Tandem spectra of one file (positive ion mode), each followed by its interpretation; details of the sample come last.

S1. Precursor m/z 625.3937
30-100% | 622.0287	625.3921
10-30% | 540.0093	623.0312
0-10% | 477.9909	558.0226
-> The ion is C32H58NaO10+. This ion alone may not settle the call. tR 11.6 min.

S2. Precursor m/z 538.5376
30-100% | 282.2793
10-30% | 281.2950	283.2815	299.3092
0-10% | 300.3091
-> Likely formula C34H68N2O2 ([M+H]+, ion C34H69N2O2+). What was isolated is the M+1 isotope of that ion. tR 11.5 min.

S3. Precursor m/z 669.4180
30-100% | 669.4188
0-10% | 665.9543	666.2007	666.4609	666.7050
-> The ion is C34H62NaO11+. This ion alone may not settle the call. tR 11.9 min.

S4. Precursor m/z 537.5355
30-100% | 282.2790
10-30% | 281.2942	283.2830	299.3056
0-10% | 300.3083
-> [M+H]+ of C34H68N2O2; a weak lead is N-[2-(hexadecanoylamino)ethyl]hexadecanamide, CCCCCCCCCCCCCCCC(=O)NCCNC(=O)CCCCCCCCCCCCCCC or something close to it. Class: Fatty Acyls. tR 11.3 min.
Peak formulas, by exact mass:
  281.2942 = C18H37N2+
  282.2790 = C18H36NO+
  299.3056 = C18H39N2O+
Ranked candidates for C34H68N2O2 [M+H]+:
  N-[2-(hexadecanoylamino)ethyl]hexadecanamide, CCCCCCCCCCCCCCCC(=O)NCCNC(=O)CCCCCCCCCCCCCCC 68%
  none of these 32%

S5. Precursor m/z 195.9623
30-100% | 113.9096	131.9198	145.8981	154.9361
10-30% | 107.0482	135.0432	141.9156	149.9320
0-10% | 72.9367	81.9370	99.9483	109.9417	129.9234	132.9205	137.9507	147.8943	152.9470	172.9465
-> Reads as inorganic or metal-containing ion. tR 12.4 min.

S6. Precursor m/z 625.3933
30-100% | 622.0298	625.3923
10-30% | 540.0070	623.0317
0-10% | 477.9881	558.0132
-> The ion is C32H58NaO10+. This ion alone may not settle the call. Much of the strong signal is not assigned to this ion. tR 12.0 min.

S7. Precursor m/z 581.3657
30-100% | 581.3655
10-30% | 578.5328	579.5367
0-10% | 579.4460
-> The ion is C30H54NaO9+. This ion alone may not settle the call. tR 11.5 min.

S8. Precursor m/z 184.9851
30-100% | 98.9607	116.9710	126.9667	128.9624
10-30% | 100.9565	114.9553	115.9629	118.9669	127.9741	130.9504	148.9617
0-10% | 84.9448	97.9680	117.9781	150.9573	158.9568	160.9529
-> Reads as inorganic or metal-containing ion. tR 12.2 min.

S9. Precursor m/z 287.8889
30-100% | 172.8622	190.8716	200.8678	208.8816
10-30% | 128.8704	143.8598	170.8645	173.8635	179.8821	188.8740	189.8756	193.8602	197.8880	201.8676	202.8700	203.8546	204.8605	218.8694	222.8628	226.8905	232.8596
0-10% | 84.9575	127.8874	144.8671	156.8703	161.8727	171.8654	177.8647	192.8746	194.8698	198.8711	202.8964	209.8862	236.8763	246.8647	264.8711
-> Reads as inorganic or metal-containing ion. tR 12.4 min.

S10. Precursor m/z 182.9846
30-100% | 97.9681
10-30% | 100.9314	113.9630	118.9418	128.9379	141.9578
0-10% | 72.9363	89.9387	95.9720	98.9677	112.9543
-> Reads as inorganic or metal-containing ion. tR 12.4 min.

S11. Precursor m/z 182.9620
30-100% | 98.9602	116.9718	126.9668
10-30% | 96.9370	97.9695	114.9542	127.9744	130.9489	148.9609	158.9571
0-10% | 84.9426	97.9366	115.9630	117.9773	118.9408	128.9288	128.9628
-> Reads as inorganic or metal-containing ion. tR 12.2 min.

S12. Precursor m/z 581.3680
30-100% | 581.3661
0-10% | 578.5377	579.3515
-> The ion is C30H54NaO9+. This ion alone may not settle the call. tR 12.0 min.

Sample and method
Organism: Homo sapiens
Acquired on: maXis
Preparation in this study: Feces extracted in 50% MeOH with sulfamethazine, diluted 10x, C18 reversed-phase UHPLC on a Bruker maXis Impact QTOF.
Run details: method: C18 RP-UHPLC, Bruker maXis Impact; treatment: no buffer; extract: 50% methanol; material: feces; clinical group: HIV infection with opioid and methamphetamine addiction
Title: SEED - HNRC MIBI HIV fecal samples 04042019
